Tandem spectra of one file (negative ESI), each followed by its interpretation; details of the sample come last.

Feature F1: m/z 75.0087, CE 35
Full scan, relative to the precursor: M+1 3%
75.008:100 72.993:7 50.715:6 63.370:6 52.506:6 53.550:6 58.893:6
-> The ion is C2H3O3-. This scan alone may not settle the call. tR 198 s.

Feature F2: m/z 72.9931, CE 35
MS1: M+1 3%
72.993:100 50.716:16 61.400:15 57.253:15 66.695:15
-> The ion is C2HO3-. This scan alone may not settle the call. tR 199 s.

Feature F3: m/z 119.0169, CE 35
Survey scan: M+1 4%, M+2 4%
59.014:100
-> Likely formula C4H8O2S ([M-H]-, ion C4H7O2S-). (p = 0.89). tR 200 s.
Ranked candidates for C4H8O2S [M-H]-: 3-(Methylthio)propionic acid, CSCCC(=O)O 0.21; 2-sulfanylethyl acetate, CC(=O)OCCS 0.03; other 0.76
Assigned peaks: 59.014 C2H3O2- loss of C2H4S

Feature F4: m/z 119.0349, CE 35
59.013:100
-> The ion is C4H7O4-. (p = 1.00) The spectrum may be mixed. tR 201 s.
Assigned peaks: 59.013 C2H3O2- loss of C2H4O2

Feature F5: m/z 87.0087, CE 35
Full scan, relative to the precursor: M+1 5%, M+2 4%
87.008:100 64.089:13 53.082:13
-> Tentative composition C3H3O3-. This scan alone may not settle the call. tR 203 s.

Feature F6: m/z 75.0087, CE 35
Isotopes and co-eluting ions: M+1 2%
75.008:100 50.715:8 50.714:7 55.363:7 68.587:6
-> The ion is C2H3O3-. This scan alone may not settle the call. tR 203 s.

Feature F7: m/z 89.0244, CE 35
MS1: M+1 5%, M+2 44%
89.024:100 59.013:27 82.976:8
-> Likely formula C3H6O3 ([M-H]-, ion C3H5O3-). This scan alone may not settle the call. (p = 0.82). tR 203 s.
Ranked candidates for C3H6O3 [M-H]-: 3-hydroxypropionic acid, O=C(O)CCO 0.32; Methoxyacetic acid, COCC(=O)O 0.09; 3-(hydroxymethyl)oxiran-2-ol, OCC1OC1O 0.08; other 0.51
Assigned peaks: 59.013 C2H3O2- loss of CH2O; 89.024 C3H5O3- (precursor)

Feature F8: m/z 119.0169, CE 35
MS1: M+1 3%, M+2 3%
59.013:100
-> Likely formula C4H8O2S ([M-H]-, ion C4H7O2S-). (p = 0.89). tR 205 s.
Ranked candidates for C4H8O2S [M-H]-: 3-(Methylthio)propionic acid, CSCCC(=O)O 0.21; 2-sulfanylethyl acetate, CC(=O)OCCS 0.03; other 0.76
Assigned peaks: 59.013 C2H3O2- loss of C2H4S

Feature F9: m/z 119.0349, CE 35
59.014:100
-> The ion is C4H7O4-. (p = 1.00) The spectrum may be mixed. tR 206 s.
Assigned peaks: 59.014 C2H3O2- loss of C2H4O2

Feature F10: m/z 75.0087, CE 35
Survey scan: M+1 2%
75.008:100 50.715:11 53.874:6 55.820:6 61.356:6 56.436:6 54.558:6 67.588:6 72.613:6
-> The ion is C2H3O3-. This scan alone may not settle the call. tR 207 s.

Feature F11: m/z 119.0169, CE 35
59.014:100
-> Likely formula C4H8O2S ([M-H]-, ion C4H7O2S-). (p = 0.89) The spectrum may be mixed. tR 210 s.
Ranked candidates for C4H8O2S [M-H]-: 3-(Methylthio)propionic acid, CSCCC(=O)O 0.21; 2-sulfanylethyl acetate, CC(=O)OCCS 0.03; other 0.76
Assigned peaks: 59.014 C2H3O2- loss of C2H4S

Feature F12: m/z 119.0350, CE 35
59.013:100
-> The ion is C4H7O4-. (p = 1.00) The spectrum may be mixed. tR 211 s.
Assigned peaks: 59.013 C2H3O2- loss of C2H4O2

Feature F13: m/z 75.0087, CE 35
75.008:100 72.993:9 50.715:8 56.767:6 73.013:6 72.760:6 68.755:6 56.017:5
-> Likely formula C2H4O3 ([M-H]-, ion C2H3O3-). tR 212 s.

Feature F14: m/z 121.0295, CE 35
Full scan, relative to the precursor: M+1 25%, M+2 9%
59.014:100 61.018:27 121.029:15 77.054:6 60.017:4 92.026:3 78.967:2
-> Unknown. tR 212 s.

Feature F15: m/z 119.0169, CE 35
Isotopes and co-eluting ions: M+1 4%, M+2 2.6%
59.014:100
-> Likely formula C4H8O2S ([M-H]-, ion C4H7O2S-). (p = 0.89). tR 215 s.
Ranked candidates for C4H8O2S [M-H]-: 3-(Methylthio)propionic acid, CSCCC(=O)O 0.21; 2-sulfanylethyl acetate, CC(=O)OCCS 0.03; other 0.76
Assigned peaks: 59.014 C2H3O2- loss of C2H4S

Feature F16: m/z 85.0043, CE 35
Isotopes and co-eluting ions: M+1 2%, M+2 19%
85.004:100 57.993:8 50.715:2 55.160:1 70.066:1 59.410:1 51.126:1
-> Likely formula C2H2N2O2 ([M-H]-, ion C2HN2O2-). This scan alone may not settle the call. (p = 0.93). tR 215 s.
Ranked candidates for C2H2N2O2 [M-H]-: 1-cyano-N-hydroxyformamide, N#CC(=O)NO 0.06; 1,2,4-oxadiazol-3-one, O=c1nco[nH]1 0.04; 1,2,5-oxadiazol-3-one, Oc1cnon1 (in silico) 0.03; other 0.87
Assigned peaks: 57.993 CNO2- loss of HCN; 85.004 C2HN2O2- (precursor)

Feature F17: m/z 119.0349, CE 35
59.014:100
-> The ion is C4H7O4-. (p = 1.00) The spectrum may be mixed. tR 216 s.
Assigned peaks: 59.014 C2H3O2- loss of C2H4O2

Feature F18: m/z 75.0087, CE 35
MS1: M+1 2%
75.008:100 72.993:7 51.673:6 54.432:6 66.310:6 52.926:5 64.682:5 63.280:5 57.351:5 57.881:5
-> The ion is C2H3O3-. This scan alone may not settle the call. tR 216 s.

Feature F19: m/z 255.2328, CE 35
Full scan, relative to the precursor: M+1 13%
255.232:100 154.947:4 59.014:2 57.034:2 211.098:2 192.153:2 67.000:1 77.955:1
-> Likely formula C16H32O2 ([M-H]-, ion C16H31O2-). tR 218 s.

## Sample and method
Source: Homo sapiens
Instrument: Thermo Orbitrap Fusion Lumos Tribrid
Study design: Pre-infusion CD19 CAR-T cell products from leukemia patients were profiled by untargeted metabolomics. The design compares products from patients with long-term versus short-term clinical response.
Material: pre-infusion CD19 CAR-T cells
Clinical group: leukemia
Method: HILIC negative mode
This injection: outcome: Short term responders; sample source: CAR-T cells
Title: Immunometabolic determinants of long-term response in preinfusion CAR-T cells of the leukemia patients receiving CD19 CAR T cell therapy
